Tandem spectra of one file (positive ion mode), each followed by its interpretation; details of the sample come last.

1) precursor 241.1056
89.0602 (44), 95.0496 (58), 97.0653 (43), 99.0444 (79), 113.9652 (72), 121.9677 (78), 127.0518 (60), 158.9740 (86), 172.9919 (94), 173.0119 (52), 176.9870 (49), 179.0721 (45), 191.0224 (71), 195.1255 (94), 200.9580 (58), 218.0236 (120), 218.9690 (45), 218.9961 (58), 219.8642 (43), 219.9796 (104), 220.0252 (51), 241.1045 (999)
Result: Small ions: 99.0444 C5H7O2+, 97.0653 C6H9O+, 95.0496 C6H7O+, 89.0602 C4H9O2+. Elutes at 0.5 min.

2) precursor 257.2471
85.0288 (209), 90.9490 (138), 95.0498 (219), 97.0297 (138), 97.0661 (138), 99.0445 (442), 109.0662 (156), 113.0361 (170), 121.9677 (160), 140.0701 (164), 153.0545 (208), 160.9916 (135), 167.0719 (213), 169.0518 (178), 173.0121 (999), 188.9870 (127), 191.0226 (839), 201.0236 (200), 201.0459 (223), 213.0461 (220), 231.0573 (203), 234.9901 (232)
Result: Reads as inorganic or metal-containing ion. A better scan would help confirm this. (p = 0.78). Elutes at 0.5 min.

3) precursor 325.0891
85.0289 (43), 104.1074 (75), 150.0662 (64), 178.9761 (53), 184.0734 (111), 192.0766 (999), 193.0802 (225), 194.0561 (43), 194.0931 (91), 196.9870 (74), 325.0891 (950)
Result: Best ion formula, uncertain: C13H18NaO8+. (p = 0.85). Elutes at 0.6 min.
Annotated peaks: 85.0289 C4H5O2+; 184.0734 C9H12O4+•; 325.0891 C13H18NaO8+ precursor

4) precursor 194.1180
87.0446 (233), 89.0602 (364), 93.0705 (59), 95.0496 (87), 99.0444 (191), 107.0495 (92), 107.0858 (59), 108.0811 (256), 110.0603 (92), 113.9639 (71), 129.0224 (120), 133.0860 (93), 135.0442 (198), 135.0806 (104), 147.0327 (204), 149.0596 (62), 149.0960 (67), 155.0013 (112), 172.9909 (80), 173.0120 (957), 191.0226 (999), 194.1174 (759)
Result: Composition C11H16NO2+; not identified further. A better scan would help confirm this. Much of the strong signal is not assigned to this ion. Elutes at 0.5 min.

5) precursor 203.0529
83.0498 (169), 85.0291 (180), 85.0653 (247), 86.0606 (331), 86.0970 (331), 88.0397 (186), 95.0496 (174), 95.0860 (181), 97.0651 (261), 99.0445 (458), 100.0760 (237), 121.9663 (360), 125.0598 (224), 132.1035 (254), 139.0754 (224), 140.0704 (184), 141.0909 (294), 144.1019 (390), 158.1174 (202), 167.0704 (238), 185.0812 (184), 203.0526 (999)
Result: Unassigned. Elutes at 0.5 min.

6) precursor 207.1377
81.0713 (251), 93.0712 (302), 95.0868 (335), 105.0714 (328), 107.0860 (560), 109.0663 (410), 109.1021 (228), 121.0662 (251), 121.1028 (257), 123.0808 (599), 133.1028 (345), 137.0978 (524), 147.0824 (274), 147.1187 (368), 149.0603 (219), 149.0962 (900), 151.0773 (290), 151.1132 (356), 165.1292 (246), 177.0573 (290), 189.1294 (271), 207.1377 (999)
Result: Composition C13H19O2+; not identified further. A better scan would help confirm this. Elutes at 0.5 min.

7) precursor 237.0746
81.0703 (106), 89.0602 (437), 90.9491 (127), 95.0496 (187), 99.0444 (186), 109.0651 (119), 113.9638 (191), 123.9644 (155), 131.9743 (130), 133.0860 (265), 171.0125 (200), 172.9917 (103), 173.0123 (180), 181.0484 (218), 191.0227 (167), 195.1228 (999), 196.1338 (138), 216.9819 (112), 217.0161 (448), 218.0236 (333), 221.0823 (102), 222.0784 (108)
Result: Small ions: 109.0651 C7H9O+, 99.0444 C5H7O2+, 95.0496 C6H7O+, 89.0602 C4H9O2+, 81.0703 C6H9+. Elutes at 0.5 min.

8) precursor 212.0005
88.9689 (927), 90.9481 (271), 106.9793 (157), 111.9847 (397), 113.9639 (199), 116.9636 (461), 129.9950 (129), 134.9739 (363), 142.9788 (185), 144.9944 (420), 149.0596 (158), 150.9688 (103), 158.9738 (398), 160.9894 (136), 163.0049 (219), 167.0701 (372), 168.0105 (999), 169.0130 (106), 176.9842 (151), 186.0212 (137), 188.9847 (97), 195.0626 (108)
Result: Reads as iron adduct ion (FeC7H10NO3+). (p = 0.93). Elutes at 0.6 min.

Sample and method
Listed for the study as a whole: Homo sapiens, environmental samples
MS platform: Orbitrap (Q-Exactive)
Preparation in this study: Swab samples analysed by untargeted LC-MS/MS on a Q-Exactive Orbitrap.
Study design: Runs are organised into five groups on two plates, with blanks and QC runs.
Run details: material: swab
Repository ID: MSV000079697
